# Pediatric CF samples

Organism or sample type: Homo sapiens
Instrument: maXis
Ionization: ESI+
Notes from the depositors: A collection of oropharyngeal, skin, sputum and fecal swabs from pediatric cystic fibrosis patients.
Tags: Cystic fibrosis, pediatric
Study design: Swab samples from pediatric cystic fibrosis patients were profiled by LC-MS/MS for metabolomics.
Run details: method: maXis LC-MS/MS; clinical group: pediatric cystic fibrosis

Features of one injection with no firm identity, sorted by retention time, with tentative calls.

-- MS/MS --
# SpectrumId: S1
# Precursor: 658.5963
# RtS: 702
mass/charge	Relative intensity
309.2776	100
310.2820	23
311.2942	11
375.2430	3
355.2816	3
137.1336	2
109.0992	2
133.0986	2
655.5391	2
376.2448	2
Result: Tentative composition C39H80NO6+.
Ranked candidates for C39H76O6 [M+NH4]+: CCCCCCCCC=CCCCCCCCC(=O)OCCOCCOCCOCCOCCCCCCCCCCCCC (in silico) 15% | something else 85%
Peak formulas, by exact mass: m/z 309.2776 C20H37O2+ | m/z 311.2942 C20H39O2+

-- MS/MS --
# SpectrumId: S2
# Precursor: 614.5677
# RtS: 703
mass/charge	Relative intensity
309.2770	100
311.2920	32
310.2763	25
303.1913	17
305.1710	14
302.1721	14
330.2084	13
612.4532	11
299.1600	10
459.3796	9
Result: C37H76NO5+; most likely C37H72O5 as [M+NH4]+. No structure assigned. A better scan would help confirm this.
Peak formulas, by exact mass: m/z 309.2770 C20H37O2+ | m/z 311.2920 C20H39O2+

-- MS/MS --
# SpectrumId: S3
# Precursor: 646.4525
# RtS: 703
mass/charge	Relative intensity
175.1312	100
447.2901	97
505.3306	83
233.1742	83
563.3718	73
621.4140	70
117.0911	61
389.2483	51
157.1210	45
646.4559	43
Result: Small ions: 117.0911 C6H13O2+.

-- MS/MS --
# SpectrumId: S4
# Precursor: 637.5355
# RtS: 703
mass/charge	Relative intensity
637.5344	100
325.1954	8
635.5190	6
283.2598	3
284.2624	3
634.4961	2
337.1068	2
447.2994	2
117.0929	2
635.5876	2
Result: Tentative composition C39H73O6+. A better scan would help confirm this.

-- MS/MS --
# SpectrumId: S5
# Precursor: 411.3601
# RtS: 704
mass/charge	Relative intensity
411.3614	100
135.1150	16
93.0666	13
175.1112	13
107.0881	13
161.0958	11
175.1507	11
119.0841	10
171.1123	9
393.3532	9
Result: Tentative composition C29H47O+.

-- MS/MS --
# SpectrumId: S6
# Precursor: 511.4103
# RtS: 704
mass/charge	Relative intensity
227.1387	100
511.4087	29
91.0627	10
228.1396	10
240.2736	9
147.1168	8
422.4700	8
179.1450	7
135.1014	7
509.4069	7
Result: Small ions: 147.1168 C11H15+, 135.1014 C6H15O3+.

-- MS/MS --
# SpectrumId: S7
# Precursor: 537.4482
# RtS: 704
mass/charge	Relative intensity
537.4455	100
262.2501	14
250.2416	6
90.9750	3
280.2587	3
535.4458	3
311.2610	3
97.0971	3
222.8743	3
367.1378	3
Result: The ion is C31H62NaO5+. Another ion of the same compound would help confirm this.

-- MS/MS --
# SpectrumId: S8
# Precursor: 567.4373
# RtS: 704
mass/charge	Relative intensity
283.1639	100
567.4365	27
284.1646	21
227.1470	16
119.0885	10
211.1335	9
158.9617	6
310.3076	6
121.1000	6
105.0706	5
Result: Tentative composition C37H59O4+. A better scan would help confirm this. Much of the strong signal is not assigned to this ion.

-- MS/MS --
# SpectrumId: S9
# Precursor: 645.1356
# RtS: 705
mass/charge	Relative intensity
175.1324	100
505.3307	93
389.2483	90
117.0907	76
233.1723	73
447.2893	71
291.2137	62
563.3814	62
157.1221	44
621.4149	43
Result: Small ions: 157.1221 C9H17O2+, 117.0907 C6H13O2+.

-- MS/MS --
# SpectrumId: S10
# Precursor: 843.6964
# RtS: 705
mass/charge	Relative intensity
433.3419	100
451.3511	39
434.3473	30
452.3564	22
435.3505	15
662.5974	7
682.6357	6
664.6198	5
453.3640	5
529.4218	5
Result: Tentative composition C58H92NaO2+.
Peak formulas, by exact mass: m/z 433.3419 C29H46NaO+ | m/z 451.3511 C29H48NaO2+

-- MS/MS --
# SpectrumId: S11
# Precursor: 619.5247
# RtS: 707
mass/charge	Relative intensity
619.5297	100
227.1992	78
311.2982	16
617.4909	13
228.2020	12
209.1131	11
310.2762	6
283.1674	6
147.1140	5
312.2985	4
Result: Tentative composition C39H71O5+.
Peak formulas, by exact mass: m/z 227.1992 C14H27O2+ | m/z 283.1674 C19H23O2+ | m/z 619.5297 C39H71O5+ precursor

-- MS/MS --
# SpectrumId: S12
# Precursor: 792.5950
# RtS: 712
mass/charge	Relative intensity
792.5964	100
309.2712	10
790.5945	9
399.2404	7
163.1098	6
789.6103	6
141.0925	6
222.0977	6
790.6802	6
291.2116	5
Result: The ion is C44H83NNaO9+. Another ion of the same compound would help confirm this.

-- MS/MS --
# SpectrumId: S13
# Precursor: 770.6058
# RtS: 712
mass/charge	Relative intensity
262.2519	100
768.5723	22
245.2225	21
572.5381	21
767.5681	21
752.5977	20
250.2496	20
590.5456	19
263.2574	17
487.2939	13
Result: Precursor loses H2O to 752.5977, C6H12O6 to 590.5456.

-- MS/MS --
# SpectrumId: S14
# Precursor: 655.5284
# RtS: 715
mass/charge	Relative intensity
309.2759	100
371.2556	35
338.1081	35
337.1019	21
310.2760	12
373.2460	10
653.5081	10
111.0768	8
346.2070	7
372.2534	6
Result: Tentative composition C42H71O5+. A better scan would help confirm this.

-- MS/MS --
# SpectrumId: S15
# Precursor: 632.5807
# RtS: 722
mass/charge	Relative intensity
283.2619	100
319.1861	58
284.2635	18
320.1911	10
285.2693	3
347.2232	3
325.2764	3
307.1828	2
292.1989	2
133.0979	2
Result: [M+NH4]+ of C37H74O6; a weak lead is CCCCCCCCCCCCCCCC(=O)OCCOCCOCCOCCOCCCCCCCCCCCCC or something close to it. Likely class: Fatty Acyls.
Ranked candidates for C37H74O6 [M+NH4]+: CCCCCCCCCCCCCCCC(=O)OCCOCCOCCOCCOCCCCCCCCCCCCC 39% | something else 61%
Peak formulas, by exact mass: m/z 283.2619 C18H35O2+

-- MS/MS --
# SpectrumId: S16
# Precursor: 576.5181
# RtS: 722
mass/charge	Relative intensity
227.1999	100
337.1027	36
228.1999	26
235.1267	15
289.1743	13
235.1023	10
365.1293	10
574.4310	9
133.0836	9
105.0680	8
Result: C33H70NO6+; most likely C33H66O6 as [M+NH4]+. No structure assigned. Likely class: Fatty Acyls. A better scan would help confirm this.
Ranked candidates for C33H66O6 [M+NH4]+: 2-[2-[2-(2-tridecoxyethoxy)ethoxy]ethoxy]ethyl dodecanoate, CCCCCCCCCCCCCOCCOCCOCCOCCOC(=O)CCCCCCCCCCC 41% | something else 59%
Peak formulas, by exact mass: m/z 227.1999 C14H27O2+

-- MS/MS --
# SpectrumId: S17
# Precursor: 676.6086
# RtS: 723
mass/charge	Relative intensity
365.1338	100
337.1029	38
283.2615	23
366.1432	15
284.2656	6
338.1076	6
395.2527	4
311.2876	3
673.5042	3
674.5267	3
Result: Tentative composition C39H82NO7+.

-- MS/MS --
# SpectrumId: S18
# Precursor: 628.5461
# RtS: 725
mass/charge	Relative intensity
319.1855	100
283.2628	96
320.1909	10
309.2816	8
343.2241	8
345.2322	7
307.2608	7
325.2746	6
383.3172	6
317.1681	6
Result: Tentative composition C37H74NO6+. A better scan would help confirm this. Much of the strong signal is not assigned to this ion.

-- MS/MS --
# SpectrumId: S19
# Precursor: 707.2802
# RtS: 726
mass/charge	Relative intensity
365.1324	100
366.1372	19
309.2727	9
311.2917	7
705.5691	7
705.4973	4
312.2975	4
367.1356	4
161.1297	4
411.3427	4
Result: Tentative composition C40H44NaO10+.
Peak formulas, by exact mass: m/z 365.1324 C29H17+

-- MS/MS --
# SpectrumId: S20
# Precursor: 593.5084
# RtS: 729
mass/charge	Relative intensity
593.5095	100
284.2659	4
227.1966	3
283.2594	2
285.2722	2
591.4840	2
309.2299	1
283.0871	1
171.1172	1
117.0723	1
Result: Tentative composition C35H70NaO5+. Another ion of the same compound would help confirm this.

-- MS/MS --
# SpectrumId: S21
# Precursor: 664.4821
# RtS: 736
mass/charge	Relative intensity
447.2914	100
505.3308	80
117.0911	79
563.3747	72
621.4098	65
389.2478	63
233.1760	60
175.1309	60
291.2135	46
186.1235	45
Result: Small ions: 117.0911 C6H13O2+.

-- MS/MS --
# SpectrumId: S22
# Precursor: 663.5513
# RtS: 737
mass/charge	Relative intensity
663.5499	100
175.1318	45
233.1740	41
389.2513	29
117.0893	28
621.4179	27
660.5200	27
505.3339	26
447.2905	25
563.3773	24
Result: Tentative composition C41H75O6+. A better scan would help confirm this.

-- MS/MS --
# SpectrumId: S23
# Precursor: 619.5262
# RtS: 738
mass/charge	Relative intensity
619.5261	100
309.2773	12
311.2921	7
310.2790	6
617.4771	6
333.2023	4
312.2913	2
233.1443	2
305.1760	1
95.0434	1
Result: C37H72NaO5+; most likely C37H72O5 as [M+Na]+. No structure assigned. Another ion of the same compound would help confirm this.
Peak formulas, by exact mass: m/z 309.2773 C20H37O2+ | m/z 311.2921 C20H39O2+ | m/z 619.5261 C37H72NaO5+ precursor

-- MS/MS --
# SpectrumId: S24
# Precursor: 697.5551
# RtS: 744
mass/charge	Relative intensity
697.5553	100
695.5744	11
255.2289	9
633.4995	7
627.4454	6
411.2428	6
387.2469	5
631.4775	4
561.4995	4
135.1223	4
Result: No annotation.

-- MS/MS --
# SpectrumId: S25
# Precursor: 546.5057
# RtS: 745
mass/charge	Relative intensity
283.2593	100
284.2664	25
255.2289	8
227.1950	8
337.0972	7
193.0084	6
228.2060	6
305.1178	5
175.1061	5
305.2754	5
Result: Tentative composition C32H68NO5+. A better scan would help confirm this. Much of the strong signal is not assigned to this ion.

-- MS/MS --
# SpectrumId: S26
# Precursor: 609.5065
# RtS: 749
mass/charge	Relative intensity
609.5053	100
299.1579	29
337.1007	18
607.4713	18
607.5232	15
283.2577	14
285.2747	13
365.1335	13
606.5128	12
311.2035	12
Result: Tentative composition C37H69O6+. A better scan would help confirm this. Much of the strong signal is not assigned to this ion.

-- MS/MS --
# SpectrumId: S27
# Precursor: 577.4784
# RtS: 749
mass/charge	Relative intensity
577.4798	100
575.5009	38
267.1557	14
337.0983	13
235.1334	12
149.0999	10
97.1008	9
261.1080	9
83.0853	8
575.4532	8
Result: Tentative composition C34H66NaO5+. Another ion of the same compound would help confirm this.

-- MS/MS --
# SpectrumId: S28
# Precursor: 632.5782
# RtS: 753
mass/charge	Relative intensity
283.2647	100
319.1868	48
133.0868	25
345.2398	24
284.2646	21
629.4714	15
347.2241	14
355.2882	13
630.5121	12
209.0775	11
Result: The ion is C37H78NO6+. A better scan would help confirm this.

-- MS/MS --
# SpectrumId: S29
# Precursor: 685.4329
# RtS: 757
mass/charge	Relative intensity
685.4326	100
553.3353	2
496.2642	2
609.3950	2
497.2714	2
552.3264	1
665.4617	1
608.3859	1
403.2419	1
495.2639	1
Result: Tentative composition C42H63NaO4P+. Another ion of the same compound would help confirm this.

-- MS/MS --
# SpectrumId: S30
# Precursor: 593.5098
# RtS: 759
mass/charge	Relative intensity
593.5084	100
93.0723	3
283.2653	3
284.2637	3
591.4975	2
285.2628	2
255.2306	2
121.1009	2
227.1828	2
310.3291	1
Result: Tentative composition C35H70NaO5+. Another ion of the same compound would help confirm this.

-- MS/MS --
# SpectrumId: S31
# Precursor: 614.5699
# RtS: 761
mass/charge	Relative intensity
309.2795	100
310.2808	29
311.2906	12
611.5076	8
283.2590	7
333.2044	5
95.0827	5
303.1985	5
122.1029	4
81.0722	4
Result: C37H76NO5+; most likely C37H72O5 as [M+NH4]+. No structure assigned.
Peak formulas, by exact mass: m/z 309.2795 C20H37O2+

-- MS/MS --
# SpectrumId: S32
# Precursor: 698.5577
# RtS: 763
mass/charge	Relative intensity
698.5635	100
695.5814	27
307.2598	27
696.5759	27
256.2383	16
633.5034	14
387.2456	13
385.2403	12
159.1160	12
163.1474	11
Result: Small ions: 163.1474 C12H19+, 159.1160 C12H15+.

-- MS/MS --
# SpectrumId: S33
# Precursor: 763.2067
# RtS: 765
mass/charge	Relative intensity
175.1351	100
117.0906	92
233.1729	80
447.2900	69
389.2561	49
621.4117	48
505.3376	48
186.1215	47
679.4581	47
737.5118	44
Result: Small ions: 117.0906 C6H13O2+.

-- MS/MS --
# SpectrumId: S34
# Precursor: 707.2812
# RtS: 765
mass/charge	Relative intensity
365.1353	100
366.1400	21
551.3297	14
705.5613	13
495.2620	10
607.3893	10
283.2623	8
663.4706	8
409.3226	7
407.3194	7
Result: Tentative composition C40H44NaO10+.
Peak formulas, by exact mass: m/z 495.2620 C35H36NaO+
